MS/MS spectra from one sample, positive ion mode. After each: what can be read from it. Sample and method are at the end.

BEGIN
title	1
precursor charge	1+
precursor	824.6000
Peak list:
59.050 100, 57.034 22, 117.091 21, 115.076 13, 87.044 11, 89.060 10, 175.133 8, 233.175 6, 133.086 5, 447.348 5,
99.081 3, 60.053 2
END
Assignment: Low-mass fragments fit 117.091 C6H13O2+, 115.076 C6H11O2+, 89.060 C4H9O2+, 87.044 C4H7O2+, 59.050 C3H7O+, 57.034 C3H5O+. RT 6.5 min.

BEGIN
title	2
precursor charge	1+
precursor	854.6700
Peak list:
59.050 100 C3H7O+, 854.666 72 C47H93NNaO10+ (precursor), 57.034 16 C3H5O+, 175.133 14 C9H19O3+, 87.044 14 C4H7O2+, 117.091 14 C6H13O2+, 115.076 11 C6H11O2+, 520.965 8, 212.164 8 C12H22NO2+, 254.722 8,
197.012 7, 721.846 7, 131.098 6, 64.978 6
END
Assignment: Likely the lipid HexCer 41:0;O4 (C47H93NO10, [M+Na]+). This ion alone may not settle the call. Estimated probability 0.84. RT 7.6 min.

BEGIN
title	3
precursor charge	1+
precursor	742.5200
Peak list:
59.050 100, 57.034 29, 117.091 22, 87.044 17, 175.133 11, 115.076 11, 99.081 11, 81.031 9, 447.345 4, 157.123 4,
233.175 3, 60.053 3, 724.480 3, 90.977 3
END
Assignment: Low-mass fragments fit 115.076 C6H11O2+, 99.081 C6H11O+, 87.044 C4H7O2+, 59.050 C3H7O+, 57.034 C3H5O+. RT 7.6 min.

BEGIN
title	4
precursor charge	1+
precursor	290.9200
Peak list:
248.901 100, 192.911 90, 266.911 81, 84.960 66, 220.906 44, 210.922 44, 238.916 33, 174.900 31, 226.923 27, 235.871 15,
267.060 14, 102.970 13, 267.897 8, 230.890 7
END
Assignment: Reads as inorganic or metal-containing ion. Estimated probability 0.80. RT 8.1 min.

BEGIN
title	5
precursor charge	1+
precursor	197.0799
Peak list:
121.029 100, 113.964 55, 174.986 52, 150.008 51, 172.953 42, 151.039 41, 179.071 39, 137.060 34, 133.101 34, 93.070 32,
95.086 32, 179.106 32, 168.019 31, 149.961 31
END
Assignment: Mass differences fit H2O to 179.071, C2H6O to 151.039, C2H4O2 to 137.060. Low-mass fragments fit 95.086 C7H11+, 93.070 C7H9+. RT 8.4 min.

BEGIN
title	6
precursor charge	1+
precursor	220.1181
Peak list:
90.055 100 C3H8NO2+, 91.054 64 C7H7+, 84.045 53 C4H6NO+, 102.055 44 C4H8NO2+, 202.108 16 C9H16NO4+ (H2O lost), 119.086 16, 161.096 13, 136.075 12 C8H10NO+ (CH8O4 lost), 220.118 10 C9H18NO5+ (precursor), 184.096 10 C9H14NO3+ (2 H2O lost),
105.070 9 C8H9+, 81.071 9 C6H9+, 116.035 9 C4H6NO3+, 120.080 9 C8H10N+
END
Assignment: Best ion formula, uncertain: C9H18NO5+. The call may need more than this one scan. Estimated probability 0.72. RT 9.0 min.

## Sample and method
Organism: Homo sapiens
MS platform: Q Exactive
Preparation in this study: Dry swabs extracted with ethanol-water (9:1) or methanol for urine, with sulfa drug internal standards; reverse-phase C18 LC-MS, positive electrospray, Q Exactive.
Method: C18 positive ESI, Q Exactive
Extract: methanol
Clinical group: healthy
Material: urine
Study: Amerindians UrbanizationGradient
MassIVE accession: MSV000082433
